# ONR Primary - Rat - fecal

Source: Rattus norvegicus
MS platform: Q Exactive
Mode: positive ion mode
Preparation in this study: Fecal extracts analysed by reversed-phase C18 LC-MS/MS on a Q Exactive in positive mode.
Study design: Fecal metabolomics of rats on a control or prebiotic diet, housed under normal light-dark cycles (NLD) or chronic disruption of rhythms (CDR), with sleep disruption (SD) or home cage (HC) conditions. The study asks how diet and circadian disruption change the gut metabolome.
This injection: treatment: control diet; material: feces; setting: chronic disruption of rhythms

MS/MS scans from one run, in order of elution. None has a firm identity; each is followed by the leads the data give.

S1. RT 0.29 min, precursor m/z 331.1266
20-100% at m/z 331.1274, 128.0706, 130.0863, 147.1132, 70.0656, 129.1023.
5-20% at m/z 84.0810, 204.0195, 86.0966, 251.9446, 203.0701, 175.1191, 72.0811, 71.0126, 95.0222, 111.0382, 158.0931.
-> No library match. No formula scored well. By mass alone: 147.1132 C6H15N2O2+, 130.0863 C6H12NO2+, 129.1023 C6H13N2O+, 128.0706 C6H10NO2+, 86.0966 C5H12N+, 84.0810 C5H10N+, 72.0811 C4H10N+, 71.0126 C3H3O2+, 70.0656 C4H8N+. Commonly read as 86.0966 (leucine or isoleucine immonium), 84.0810 (lysine or pipecolate immonium), 70.0656 (proline immonium), though other structures fit.

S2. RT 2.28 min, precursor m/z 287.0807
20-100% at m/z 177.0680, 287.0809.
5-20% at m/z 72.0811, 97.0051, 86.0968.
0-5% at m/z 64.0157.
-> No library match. No formula scored well. By mass alone: 86.0968 C5H12N+, 72.0811 C4H10N+.

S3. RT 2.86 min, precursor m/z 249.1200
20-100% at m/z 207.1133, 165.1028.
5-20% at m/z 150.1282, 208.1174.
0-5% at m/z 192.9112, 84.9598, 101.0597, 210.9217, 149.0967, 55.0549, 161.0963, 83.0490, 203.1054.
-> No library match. No formula scored well. By mass alone: 165.1028 C9H13N2O+, 150.1282 C10H16N+.

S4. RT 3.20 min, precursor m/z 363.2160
20-100% at m/z 363.2173 [C21H31O5+ (precursor)], 89.0601.
5-20% at m/z 345.1713, 281.1136, 81.0706 [C6H9+], 317.1743 [C19H25O4+], 119.0860 [C9H11+], 107.0863 [C8H11+], 218.8094, 95.0860 [C7H11+], 327.1600, 69.0709 [C5H9+].
-> Best ion formula, uncertain: C21H31O5+. Confidence 0.71.

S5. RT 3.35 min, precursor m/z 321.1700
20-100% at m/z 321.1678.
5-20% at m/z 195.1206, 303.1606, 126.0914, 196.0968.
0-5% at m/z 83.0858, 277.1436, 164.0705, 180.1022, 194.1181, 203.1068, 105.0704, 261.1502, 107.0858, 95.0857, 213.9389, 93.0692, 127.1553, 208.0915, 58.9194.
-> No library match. No formula scored well. Precursor loses H2O to 303.1606, C2H4O2 to 261.1502. By mass alone: 126.0914 C7H12NO+, 107.0858 C8H11+, 105.0704 C8H9+, 95.0857 C7H11+, 83.0858 C6H11+.

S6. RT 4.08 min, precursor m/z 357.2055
20-100% at m/z 357.2051 [C20H30NaO4+ (precursor)].
5-20% at m/z 95.0858 [C7H11+], 107.0862 [C8H11+], 197.1331 [C15H17+], 93.0700 [C7H9+], 339.2315, 131.0857 [C10H11+], 339.2694, 133.1014 [C10H13+], 145.1015 [C11H13+], 81.0702 [C6H9+], 339.1942 [C20H28NaO3+], 109.1014 [C8H13+], 159.1163 [C12H15+], 105.0704 [C8H9+], 160.1208, 119.0858 [C9H11+], 85.0653 [C5H9O+], 214.1673, 121.1013 [C9H13+], 213.1641 [C16H21+], 247.8407, 99.0803 [C6H11O+], 190.1675.
0-5% at m/z 175.1124 [C12H15O+], 167.1076 [C10H15O2+], 171.1168 [C13H15+], 133.0024.
-> Best ion formula, uncertain: C20H30NaO4+. Another ion of the same compound would help confirm this. Confidence 0.71.

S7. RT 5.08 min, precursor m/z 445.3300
20-100% at m/z 427.2844, 95.0859 [C7H11+], 107.0856 [C8H11+], 109.1014 [C8H13+], 75.0267, 81.0703 [C6H9+], 159.1176 [C12H15+], 149.0966 [C10H13O+], 123.1168 [C9H15+], 428.2928, 161.1335 [C12H17+], 147.1177 [C11H15+], 69.0704 [C5H9+], 119.0856 [C9H11+], 105.0700 [C8H9+], 145.1018 [C11H13+], 175.1118 [C12H15O+], 93.0702 [C7H9+], 135.1171 [C10H15+], 409.3106 [C28H41O2+], 187.1490 [C14H19+].
5-20% at m/z 121.1012 [C9H13+], 227.1803 [C17H23+], 271.1697 [C18H23O2+], 133.1012 [C10H13+], 171.1179 [C13H15+], 157.1012 [C12H13+], 149.1326 [C11H17+].
-> The ion is C28H45O4+. A better scan would help confirm this. Confidence 0.91.

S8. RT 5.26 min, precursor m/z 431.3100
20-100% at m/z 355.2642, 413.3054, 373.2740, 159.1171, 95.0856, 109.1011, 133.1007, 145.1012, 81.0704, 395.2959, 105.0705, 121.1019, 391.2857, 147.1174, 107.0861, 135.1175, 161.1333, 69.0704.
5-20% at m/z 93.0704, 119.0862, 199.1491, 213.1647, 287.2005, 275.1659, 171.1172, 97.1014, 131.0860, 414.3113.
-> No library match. No formula scored well. By mass alone: 171.1172 C13H15+, 161.1333 C12H17+, 159.1171 C12H15+, 147.1174 C11H15+, 145.1012 C11H13+, 135.1175 C10H15+, 133.1007 C10H13+, 131.0860 C10H11+, 121.1019 C9H13+, 119.0862 C9H11+, 109.1011 C8H13+, 107.0861 C8H11+, 105.0705 C8H9+, 97.1014 C7H13+, 95.0856 C7H11+, 93.0704 C7H9+, 81.0704 C6H9+, 69.0704 C5H9+.

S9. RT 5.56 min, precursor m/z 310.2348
20-100% at m/z 310.2348 [C16H33NNaO3+ (precursor)].
0-5% at m/z 145.1012 [C11H13+], 95.0855 [C7H11+], 147.1175 [C11H15+], 81.0701 [C6H9+], 149.1328 [C11H17+], 141.9342, 109.1014 [C8H13+], 186.1336, 201.1646 [C15H21+], 121.1020 [C9H13+], 100.9598.
-> Likely Lauryl diethanolamide, CCCCCCCCCCCC(=O)N(CCO)CCO or a close isomer (C16H33NO3, [M+Na]+). Another ion of the same compound would help confirm this. Confidence 0.84.

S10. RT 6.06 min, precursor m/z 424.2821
20-100% at m/z 252.2689 [C17H34N+], 270.2798 [C17H36NO+].
5-20% at m/z 81.0703 [C6H9+], 149.0969 [C10H13O+], 109.1014 [C8H13+], 424.2839 [C20H43NO6P+ (precursor)], 143.0854 [C11H11+], 83.0860 [C6H11+], 251.1777 [C12H28O3P+], 135.1172 [C10H15+], 69.0704 [C5H9+], 172.1840, 64.9946, 68.9289.
-> C20H43NO6P+; most likely C20H42NO6P as [M+H]+. No structure assigned. Likely class: Glycerophospholipids. Confidence 0.82.

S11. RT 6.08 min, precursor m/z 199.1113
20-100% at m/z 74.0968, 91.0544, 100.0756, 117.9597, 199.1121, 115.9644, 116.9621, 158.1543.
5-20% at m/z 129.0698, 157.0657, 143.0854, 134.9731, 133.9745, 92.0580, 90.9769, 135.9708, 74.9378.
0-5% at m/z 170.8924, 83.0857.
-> The ion is C14H15O+. Much of the strong signal is not assigned to this ion.

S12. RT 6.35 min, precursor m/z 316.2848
20-100% at m/z 106.0865 [C4H12NO2+], 88.0760 [C4H10NO+].
5-20% at m/z 271.2069, 255.2313 [C16H31O2+], 95.0858 [C7H11+], 109.1014 [C8H13+], 187.1125, 92.0708 [C3H10NO2+], 74.0605 [C3H8NO+], 71.0860 [C5H11+], 149.0966 [C10H13O+], 147.1171 [C11H15+], 123.1172 [C9H15+].
0-5% at m/z 75.0441 [C3H7O2+], 298.3115, 70.0656 [C4H8N+], 57.0705 [C4H9+], 81.0702.
-> Likely N,N-bis(2-hydroxyethyl)tetradecanamide, CCCCCCCCCCCCCC(=O)N(CCO)CCO or a close isomer (C18H37NO3, [M+H]+). Confidence 0.70.
Possible structures for C18H37NO3 [M+H]+ (probability): 70% N,N-bis(2-hydroxyethyl)tetradecanamide, CCCCCCCCCCCCCC(=O)N(CCO)CCO | 30% not listed

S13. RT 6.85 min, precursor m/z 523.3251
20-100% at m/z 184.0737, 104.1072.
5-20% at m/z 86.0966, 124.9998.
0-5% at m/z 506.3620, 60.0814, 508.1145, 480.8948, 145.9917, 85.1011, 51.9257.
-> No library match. No formula scored well. By mass alone: 104.1072 C5H14NO+, 86.0966 C5H12N+. Commonly read as 104.1072 (choline), though other structures fit.

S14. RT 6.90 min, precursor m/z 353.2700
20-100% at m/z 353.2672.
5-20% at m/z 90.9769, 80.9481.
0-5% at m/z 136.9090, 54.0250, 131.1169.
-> Best ion formula, uncertain: C21H37O4+. A better scan would help confirm this.

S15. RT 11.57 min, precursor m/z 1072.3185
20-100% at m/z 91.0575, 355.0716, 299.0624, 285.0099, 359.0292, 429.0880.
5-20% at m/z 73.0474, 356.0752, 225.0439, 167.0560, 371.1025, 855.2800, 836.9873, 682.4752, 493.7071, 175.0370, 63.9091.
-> Likely siloxane background ion. Confidence 0.95.

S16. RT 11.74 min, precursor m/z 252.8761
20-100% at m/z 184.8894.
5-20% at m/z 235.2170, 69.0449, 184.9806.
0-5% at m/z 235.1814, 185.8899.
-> Likely inorganic or metal-containing ion. Confidence 0.80.

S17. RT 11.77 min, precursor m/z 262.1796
20-100% at m/z 262.1803 [C16H24NO2+ (precursor)], 58.0656 [C3H8N+].
5-20% at m/z 189.0912 [C12H13O2+], 57.0704 [C4H9+].
0-5% at m/z 144.9823, 162.9928, 181.0035, 239.9080, 179.1067 [C11H15O2+], 245.1543 [C16H21O2+], 121.9661, 205.1221 [C13H17O2+], 149.0605 [C9H9O2+], 204.0203, 217.1576, 164.1078 [C10H14NO+], 165.0917 [C10H13O2+], 138.9930, 184.0437, 123.0440 [C7H7O2+], 140.9907, 230.8205, 80.0907, 138.1027.
-> The ion is C16H24NO2+. A better scan would help confirm this. Confidence 0.92.
Possible structures for C16H25NO3 [M+H-H2O]+ (probability): 25% Axomadol, COc1cccc(C2(O)CC(O)CCC2CN(C)C)c1 | 75% not listed
